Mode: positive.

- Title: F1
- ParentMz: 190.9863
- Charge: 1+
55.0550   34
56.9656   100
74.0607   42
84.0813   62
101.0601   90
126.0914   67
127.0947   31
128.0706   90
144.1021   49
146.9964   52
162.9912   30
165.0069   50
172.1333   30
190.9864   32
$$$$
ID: Losses from the precursor: CO to 162.9912, CO2 to 146.9964. tR 0.3 min.

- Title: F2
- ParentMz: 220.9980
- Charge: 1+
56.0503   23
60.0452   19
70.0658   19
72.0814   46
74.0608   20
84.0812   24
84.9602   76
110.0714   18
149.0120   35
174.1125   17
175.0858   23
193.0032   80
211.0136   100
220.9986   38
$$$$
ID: Losses from the precursor: CO to 193.0032. tR 0.3 min.

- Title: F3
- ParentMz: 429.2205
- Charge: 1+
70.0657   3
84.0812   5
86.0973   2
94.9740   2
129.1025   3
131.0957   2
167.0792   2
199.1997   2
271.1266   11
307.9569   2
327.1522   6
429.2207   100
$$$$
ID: Fragments with one fitting formula: 129.1025 C6H13N2O+, 84.0812 C5H10N+, 70.0657 C4H8N+. Possible markers: 84.0812 (lysine or pipecolate immonium), 70.0657 (proline immonium). Formula candidates: C24H33N2O3S+ (58% of fragment height). tR 0.6 min.

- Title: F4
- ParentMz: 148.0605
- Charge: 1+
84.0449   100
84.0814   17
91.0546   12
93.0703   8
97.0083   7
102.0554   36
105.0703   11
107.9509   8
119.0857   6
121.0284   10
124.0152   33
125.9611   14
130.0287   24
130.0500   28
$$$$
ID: [M+H]+ of C5H9NO4, probably glutamic acid, NC(CCC(=O)O)C(=O)O. Class: Carboxylic acids and derivatives. Estimated probability 0.74. tR 2.5 min.
Peak assignments: 84.0449: C4H6NO+ (CH2O2 + H2O lost); 102.0554: C4H8NO2+ (CH2O2 lost); 130.0500: C5H8NO3+ (H2O lost)
Structure candidates for C5H9NO4 [M+H]+, most likely first: glutamic acid, NC(CCC(=O)O)C(=O)O 0.74; 4-amino-4-formyloxybutanoic acid, NC(CCC(=O)O)OC=O 0.04; something else 0.22

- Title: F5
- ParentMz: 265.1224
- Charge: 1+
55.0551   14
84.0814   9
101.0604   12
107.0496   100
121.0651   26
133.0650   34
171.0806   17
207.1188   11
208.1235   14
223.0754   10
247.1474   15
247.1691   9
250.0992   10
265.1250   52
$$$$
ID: Losses from the precursor: C3H6 to 223.0754. Formula candidates: C18H17O2+ (61% of fragment height). Under C18H17O2+: assigned ions: 223.0754 C15H11O2+, 171.0806 C12H11O+, 133.0650 C9H9O+, 121.0651 C8H9O+, 107.0496 C7H7O+, 101.0604 C5H9O2+, 55.0551 C4H7+. tR 3.2 min.

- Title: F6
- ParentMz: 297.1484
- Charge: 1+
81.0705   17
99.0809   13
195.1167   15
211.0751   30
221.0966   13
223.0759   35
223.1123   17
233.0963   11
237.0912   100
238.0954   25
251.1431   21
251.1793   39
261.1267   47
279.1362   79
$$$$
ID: The ion is C19H21O3+. A better scan would help confirm this. Estimated probability 0.95. tR 3.4 min.
Peak assignments: 81.0705: C6H9+; 99.0809: C6H11O+ (C13H10O2 lost); 195.1167: C15H15+ (C4H6O3 lost); 211.0751: C14H11O2+ (C5H10O lost); 221.0966: C16H13O+ (C3H8O2 lost); 223.0759: C15H11O2+ (C4H10O lost); 223.1123: C16H15O+ (C3H6O2 lost); 233.0963: C17H13O+ (C2H8O2 lost); 237.0912: C16H13O2+ (C3H8O lost); 251.1431: C18H19O+ (CH2O2 lost)
Structure candidates for C19H20O3 [M+H]+, most likely first: Platyphyllenone, O=C(C=CCCc1ccc(O)cc1)CCc1ccc(O)cc1 0.17; something else 0.83

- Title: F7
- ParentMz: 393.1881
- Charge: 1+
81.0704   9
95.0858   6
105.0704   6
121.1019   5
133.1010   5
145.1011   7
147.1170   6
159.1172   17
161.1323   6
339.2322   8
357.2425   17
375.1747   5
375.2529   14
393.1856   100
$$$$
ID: Fragments with one fitting formula: 161.1323 C12H17+, 159.1172 C12H15+, 147.1170 C11H15+, 145.1011 C11H13+, 133.1010 C10H13+, 121.1019 C9H13+, 105.0704 C8H9+, 95.0858 C7H11+, 81.0704 C6H9+. tR 3.8 min.

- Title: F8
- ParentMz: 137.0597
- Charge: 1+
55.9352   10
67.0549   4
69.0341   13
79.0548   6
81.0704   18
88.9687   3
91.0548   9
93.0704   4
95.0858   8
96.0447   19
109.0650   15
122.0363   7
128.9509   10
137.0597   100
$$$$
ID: The ion is C8H9O2+. Estimated probability 1.00. tR 3.9 min.
Peak assignments: 67.0549: C5H7+ (C3H2O2 lost); 69.0341: C4H5O+ (C4H4O lost); 79.0548: C6H7+ (C2H2O2 lost); 81.0704: C6H9+ (C2O2 lost); 91.0548: C7H7+ (CH2O2 lost); 93.0704: C7H9+ (CO2 lost); 109.0650: C7H9O+ (CO lost); 122.0363: C7H6O2+•; 137.0597: precursor

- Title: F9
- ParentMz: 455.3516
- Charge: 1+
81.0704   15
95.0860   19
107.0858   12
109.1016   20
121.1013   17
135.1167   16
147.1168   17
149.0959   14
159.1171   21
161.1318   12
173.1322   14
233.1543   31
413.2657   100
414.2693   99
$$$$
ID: C30H47O3+; most likely C30H46O3 as [M+H]+. No structure assigned. Estimated probability 0.70. tR 5.5 min.
Peak assignments: 81.0704: C6H9+; 95.0860: C7H11+; 107.0858: C8H11+; 109.1016: C8H13+; 121.1013: C9H13+; 135.1167: C10H15+; 147.1168: C11H15+; 149.0959: C10H13O+; 159.1171: C12H15+; 161.1318: C12H17+; 173.1322: C13H17+; 233.1543: C15H21O2+

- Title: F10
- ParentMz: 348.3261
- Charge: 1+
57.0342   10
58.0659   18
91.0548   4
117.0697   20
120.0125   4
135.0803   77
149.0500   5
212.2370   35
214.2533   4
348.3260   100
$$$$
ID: Likely CCCCCCCCCCCC[N+](C)(C)C(C)C(O)c1ccccc1 or a close isomer (C23H42NO, [M]+). Class: Benzene and substituted derivatives. Estimated probability 0.73. tR 5.7 min.
Peak assignments: 57.0342: C3H5O+; 58.0659: C3H8N+; 91.0548: C7H7+; 117.0697: C9H9+; 135.0803: C9H11O+; 212.2370: C14H30N+ (C9H12O lost); 214.2533: C14H32N+ (C9H10O lost); 348.3260: precursor
Structure candidates for C23H42NO [M]+, most likely first: CCCCCCCCCCCC[N+](C)(C)C(C)C(O)c1ccccc1 0.73; something else 0.27

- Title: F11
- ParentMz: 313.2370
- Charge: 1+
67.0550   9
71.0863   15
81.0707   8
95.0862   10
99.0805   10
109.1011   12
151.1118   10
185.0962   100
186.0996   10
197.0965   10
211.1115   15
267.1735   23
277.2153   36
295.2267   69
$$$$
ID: Ion formula probably C18H33O4+. tR 5.9 min.

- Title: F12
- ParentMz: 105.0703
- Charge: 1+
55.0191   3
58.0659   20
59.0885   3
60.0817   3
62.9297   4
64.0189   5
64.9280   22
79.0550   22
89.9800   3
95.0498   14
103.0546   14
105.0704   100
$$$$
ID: The ion is C8H9+. tR 7.5 min.

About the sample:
Sample origin: Rattus norvegicus
Instrument: Q Exactive
Sample metadata: material: feces; latitude and longitude as deposited: 42.06 N, 87.67 W; extract: methanol-water methanol-water (1:1); method: C18 reverse phase, positive mode, Q Exactive; time: time point 2; treatment: control diet; strain: Sprague Dawley
Project: ONR Primary - Stool and Plasma
